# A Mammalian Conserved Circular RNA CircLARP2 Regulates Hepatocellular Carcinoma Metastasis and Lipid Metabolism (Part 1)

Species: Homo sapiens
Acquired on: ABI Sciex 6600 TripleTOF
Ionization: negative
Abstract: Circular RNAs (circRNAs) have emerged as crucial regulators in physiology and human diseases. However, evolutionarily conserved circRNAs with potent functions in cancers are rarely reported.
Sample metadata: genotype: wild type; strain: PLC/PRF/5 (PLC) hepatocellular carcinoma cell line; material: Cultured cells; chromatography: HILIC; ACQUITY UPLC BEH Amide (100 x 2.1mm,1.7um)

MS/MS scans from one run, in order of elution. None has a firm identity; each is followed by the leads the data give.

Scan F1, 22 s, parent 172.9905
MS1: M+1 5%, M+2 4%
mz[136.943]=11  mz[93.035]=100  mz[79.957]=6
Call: Likely Phenylsulfate, O=S(=O)(O)Oc1ccccc1 (C6H6O4S, [M-H]-). Estimated probability 0.90.
Candidates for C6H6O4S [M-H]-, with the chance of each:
  0.90 Phenylsulfate, O=S(=O)(O)Oc1ccccc1
  0.10 not listed
Peak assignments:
  93.035 C6H5O- from *Oc1ccccc1

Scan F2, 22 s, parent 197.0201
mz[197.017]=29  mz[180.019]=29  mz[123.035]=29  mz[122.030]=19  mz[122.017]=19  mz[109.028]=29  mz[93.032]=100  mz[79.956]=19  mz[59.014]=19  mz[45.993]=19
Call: Ion formula C7H5N2O5-; adduct and structure open. This scan alone may not settle the call.

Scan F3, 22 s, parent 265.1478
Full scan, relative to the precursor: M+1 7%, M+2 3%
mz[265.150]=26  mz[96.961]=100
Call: Dodecyl sulfate, CCCCCCCCCCCCOS(=O)(=O)O or a close isomer (C12H26O4S, [M-H]-). Likely class: Organic sulfuric acids and derivatives. Estimated probability 0.91.
Candidates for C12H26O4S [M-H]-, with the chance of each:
  0.91 Dodecyl sulfate, CCCCCCCCCCCCOS(=O)(=O)O
  0.09 not listed
Peak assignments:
  265.150 precursor
  96.961 HO4S- (C12H24 lost)

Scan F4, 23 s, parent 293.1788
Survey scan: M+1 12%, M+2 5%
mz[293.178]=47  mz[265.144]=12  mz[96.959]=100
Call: Ion C14H29O4S-, likely [M-H]- of C14H30O4S; structure open. Likely class: Organic sulfuric acids and derivatives. Estimated probability 0.77.
Candidates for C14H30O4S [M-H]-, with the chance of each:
  0.16 sodium-tetradecyl-sulfate, CCCCC(CC)CCC(CC(C)C)OS(=O)(=O)O
  0.04 Myristyl sulfate, CCCCCCCCCCCCCCOS(=O)(=O)O
  0.80 not listed
Peak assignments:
  293.178 precursor
  96.959 HO4S- (C14H28 lost)

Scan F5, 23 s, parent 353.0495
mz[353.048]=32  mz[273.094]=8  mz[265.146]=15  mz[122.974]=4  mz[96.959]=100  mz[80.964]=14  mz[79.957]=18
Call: Reads as inorganic or metal-containing ion. Estimated probability 0.80. The spectrum may be mixed.

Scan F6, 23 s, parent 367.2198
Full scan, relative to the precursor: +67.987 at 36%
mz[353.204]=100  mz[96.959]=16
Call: Candidate ion formulas, none certain: C26H27N2- 0.19; C16H36N2O3PS- 0.12. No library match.

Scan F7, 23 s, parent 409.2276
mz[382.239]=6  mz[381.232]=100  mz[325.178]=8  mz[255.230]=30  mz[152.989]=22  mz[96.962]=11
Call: Ion formula C19H37O7S-; adduct and structure open. Likely class: Glycerolipids. This scan alone may not settle the call. Estimated probability 0.96. The spectrum may be mixed.
Peak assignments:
  381.232 C18H37O6S- (CO lost)

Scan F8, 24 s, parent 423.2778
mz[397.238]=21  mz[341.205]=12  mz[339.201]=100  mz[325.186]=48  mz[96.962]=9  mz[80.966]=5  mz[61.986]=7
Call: Candidate ion formulas, none certain: C25H35N4O2- 0.13. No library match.

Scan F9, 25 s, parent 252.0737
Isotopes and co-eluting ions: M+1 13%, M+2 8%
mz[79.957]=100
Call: Ion C9H18NO3S2-, likely [M-H]- of C9H19NO3S2; structure open. This scan alone may not settle the call. Estimated probability 0.79.

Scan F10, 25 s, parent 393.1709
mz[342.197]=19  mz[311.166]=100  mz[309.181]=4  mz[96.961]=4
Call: [M-H+HCOONa]- of C18H30O3S; a weak lead is Dodecylbenzenesulfonic acid, CCCCCCCCCCCCc1ccc(S(=O)(=O)O)cc1 or something close to it. Another ion of the same compound would help confirm this. Estimated probability 0.57.
Peak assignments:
  311.166 C15H28NaO3S- (C4H2O2 lost)
  96.961 HO4S-

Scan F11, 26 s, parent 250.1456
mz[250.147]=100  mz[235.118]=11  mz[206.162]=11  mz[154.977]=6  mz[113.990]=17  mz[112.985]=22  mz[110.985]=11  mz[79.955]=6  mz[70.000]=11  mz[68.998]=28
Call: [M-H]- of C14H21NO3; a weak lead is 2,6-Di-tert-butyl-4-nitrophenol, CC(C)(C)c1cc([N+](=O)[O-])cc(C(C)(C)C)c1O or something close to it.

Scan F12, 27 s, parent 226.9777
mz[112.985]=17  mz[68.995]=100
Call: Ion formula C4HF6O4-; adduct and structure open. Estimated probability 0.95.
Candidates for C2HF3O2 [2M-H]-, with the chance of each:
  0.30 Trifluoroacetic acid, O=C(O)C(F)(F)F
  0.70 not listed
Peak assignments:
  112.985 C2F3O2- (C2HF3O2 lost)
  68.995 CF3- (C3HF3O4 lost)

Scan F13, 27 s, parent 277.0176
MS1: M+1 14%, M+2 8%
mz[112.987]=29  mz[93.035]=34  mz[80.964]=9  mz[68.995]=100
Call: Ion formula C13H9O5S-; adduct and structure open. This scan alone may not settle the call. Much of the strong signal is not assigned to this ion.

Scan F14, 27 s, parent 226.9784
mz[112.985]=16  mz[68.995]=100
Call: Ion formula C4HF6O4-; adduct and structure open. Estimated probability 0.95.
Candidates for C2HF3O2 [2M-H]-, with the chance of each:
  0.30 Trifluoroacetic acid, O=C(O)C(F)(F)F
  0.70 not listed
Peak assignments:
  112.985 C2F3O2- (C2HF3O2 lost)
  68.995 CF3- (C3HF3O4 lost)

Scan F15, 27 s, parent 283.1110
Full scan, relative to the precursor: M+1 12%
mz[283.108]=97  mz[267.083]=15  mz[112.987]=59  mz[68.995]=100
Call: Tentative composition C16H15N2O3-. This scan alone may not settle the call. Much of the strong signal is not assigned to this ion.

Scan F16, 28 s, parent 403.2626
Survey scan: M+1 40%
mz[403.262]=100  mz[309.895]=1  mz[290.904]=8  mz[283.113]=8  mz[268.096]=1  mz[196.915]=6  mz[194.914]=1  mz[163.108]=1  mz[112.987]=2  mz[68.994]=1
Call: Fragments with one fitting formula: 163.108 C6H15N2O3-. Formula: undetermined. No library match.

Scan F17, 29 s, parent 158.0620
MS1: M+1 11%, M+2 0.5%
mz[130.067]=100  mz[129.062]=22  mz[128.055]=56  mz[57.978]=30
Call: Ion formula C10H8NO-; adduct and structure open. This scan alone may not settle the call.

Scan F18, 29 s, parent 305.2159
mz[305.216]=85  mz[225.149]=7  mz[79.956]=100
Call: [M-H]- of C16H34O3S; a weak lead is 1-Hexadecanesulfonic acid, CCCCCCCCCCCCCCCCS(=O)(=O)O or something close to it. This scan alone may not settle the call. Estimated probability 0.54.
Candidates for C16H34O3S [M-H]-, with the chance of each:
  0.54 1-Hexadecanesulfonic acid, CCCCCCCCCCCCCCCCS(=O)(=O)O
  0.04 hexadecane-5-sulfonic acid, CCCCCCCCCCCC(CCCC)S(=O)(=O)O
  0.04 hexadecane-2-sulfonic acid, CCCCCCCCCCCCCCC(C)S(=O)(=O)O
  0.03 hexadecane-6-sulfonic acid, CCCCCCCCCCC(CCCCC)S(=O)(=O)O
  0.35 not listed

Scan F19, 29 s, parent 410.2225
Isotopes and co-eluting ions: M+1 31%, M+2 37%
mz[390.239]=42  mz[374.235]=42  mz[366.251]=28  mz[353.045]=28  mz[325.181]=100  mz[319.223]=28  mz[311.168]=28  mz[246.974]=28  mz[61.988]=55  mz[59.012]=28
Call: Tentative composition C21H33ClN3O3-. Another ion of the same compound would help confirm this.

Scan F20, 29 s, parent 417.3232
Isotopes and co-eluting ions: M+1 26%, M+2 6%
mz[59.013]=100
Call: Ion formula C23H45O6-; adduct and structure open. This scan alone may not settle the call. Estimated probability 0.96.
Peak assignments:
  59.013 C2H3O2-

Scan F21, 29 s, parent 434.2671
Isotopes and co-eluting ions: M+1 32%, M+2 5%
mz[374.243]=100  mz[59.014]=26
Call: Tentative composition C23H36N3O5-. Likely class: Benzene and substituted derivatives. Estimated probability 0.80.
Peak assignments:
  374.243 C21H32N3O3- (C2H4O2 lost)
  59.014 C2H3O2-

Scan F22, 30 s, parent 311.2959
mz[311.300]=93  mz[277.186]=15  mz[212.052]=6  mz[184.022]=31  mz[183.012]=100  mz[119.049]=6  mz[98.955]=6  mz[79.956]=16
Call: Tentative composition C20H39O2-. The spectrum may be mixed.

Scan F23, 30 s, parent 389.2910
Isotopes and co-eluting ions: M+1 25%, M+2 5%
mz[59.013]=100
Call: Tentative composition C21H41O6-. This scan alone may not settle the call. Estimated probability 0.85.
Peak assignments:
  59.013 C2H3O2-

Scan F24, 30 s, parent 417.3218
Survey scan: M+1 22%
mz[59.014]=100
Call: Ion formula C23H45O6-; adduct and structure open. This scan alone may not settle the call. Estimated probability 0.96.
Peak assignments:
  59.014 C2H3O2-

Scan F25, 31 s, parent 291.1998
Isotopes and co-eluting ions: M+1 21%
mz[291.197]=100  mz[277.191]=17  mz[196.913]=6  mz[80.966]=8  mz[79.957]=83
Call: Candidate ion formulas, none certain: C15H31O3S- 0.18. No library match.

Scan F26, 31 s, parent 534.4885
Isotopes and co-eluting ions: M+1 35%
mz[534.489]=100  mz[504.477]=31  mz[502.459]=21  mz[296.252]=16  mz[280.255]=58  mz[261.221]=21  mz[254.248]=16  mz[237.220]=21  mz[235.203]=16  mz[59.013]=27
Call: Ion formula C34H64NO3-; adduct and structure open.

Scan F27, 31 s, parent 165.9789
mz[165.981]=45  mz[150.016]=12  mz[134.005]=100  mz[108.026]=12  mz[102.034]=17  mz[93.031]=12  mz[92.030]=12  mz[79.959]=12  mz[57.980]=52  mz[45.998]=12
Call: Tentative composition C7H4NS2-. This scan alone may not settle the call. Much of the strong signal is not assigned to this ion.

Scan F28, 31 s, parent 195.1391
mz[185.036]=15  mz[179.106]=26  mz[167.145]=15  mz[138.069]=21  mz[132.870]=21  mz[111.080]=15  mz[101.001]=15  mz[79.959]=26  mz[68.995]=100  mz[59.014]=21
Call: Ion C12H19O2-, likely [M-H]- of C12H20O2; structure open. Much of the strong signal is not assigned to this ion.

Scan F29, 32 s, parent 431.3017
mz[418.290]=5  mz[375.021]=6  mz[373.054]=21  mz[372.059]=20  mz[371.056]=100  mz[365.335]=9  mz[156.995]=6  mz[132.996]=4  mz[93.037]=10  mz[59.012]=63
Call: Tentative composition C23H43O7-. Much of the strong signal is not assigned to this ion. The spectrum may be mixed.

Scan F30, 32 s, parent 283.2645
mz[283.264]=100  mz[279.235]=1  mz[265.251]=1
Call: Ion formula C18H35O2-; adduct and structure open. This scan alone may not settle the call.
